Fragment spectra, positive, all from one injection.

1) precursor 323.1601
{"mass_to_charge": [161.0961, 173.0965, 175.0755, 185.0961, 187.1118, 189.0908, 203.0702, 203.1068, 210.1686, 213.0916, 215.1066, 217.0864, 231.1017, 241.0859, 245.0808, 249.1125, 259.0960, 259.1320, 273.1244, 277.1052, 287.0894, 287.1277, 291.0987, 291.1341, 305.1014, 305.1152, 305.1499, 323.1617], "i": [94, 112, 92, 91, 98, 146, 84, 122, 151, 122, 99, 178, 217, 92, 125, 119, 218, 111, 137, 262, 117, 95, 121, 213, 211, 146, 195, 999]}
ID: Neutral losses: H2O to 305.1499, CH4O to 291.1341. Fragments: 305.1499 C16H21N2O4+, 291.1341 C15H19N2O4+, 259.0960 C15H15O4+, 231.1017 C14H15O3+. Tentative composition C16H23N2O5+. Confidence 0.52. tR 604 s.

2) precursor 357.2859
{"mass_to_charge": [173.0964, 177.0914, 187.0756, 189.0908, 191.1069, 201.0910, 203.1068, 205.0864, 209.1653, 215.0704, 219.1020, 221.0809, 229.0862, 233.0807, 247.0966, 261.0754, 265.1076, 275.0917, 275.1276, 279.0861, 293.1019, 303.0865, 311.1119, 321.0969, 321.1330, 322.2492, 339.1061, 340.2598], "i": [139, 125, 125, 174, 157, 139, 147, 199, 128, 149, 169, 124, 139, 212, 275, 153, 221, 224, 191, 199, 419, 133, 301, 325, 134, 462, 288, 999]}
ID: Neutral losses: NH3 to 340.2598, H2O + NH3 to 322.2492. tR 605 s.

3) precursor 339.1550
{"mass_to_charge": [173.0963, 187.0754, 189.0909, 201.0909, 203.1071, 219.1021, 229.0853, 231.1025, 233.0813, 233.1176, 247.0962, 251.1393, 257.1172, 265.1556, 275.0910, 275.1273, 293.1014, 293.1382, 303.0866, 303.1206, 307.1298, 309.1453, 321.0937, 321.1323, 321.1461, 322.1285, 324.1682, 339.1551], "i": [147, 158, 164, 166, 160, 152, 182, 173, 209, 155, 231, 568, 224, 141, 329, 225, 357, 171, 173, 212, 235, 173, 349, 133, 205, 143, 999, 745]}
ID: Neutral losses: NH3 to 322.1285, CH2O to 309.1453, CH4O to 307.1298, C2H2O3 to 265.1556. Fragment formulas: 307.1298 C15H19N2O5+, 293.1014 C15H17O6+, 275.0910 C15H15O5+, 251.1393 C13H19N2O3+, 247.0962 C14H15O4+, 233.0813 C13H13O4+. Tentative composition C16H23N2O6+. Confidence 0.56. tR 617 s.

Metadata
Listed for the study as a whole: Synechococcus, environmental samples
Instrument: Q Exactive HF
Preparation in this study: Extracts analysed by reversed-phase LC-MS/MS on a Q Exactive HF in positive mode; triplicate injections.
Method: positive mode LC-MS/MS, Q Exactive HF
Material: marine dissolved organic matter
Title: DOM Interlab-LCMS 2021 - Lab24
MassIVE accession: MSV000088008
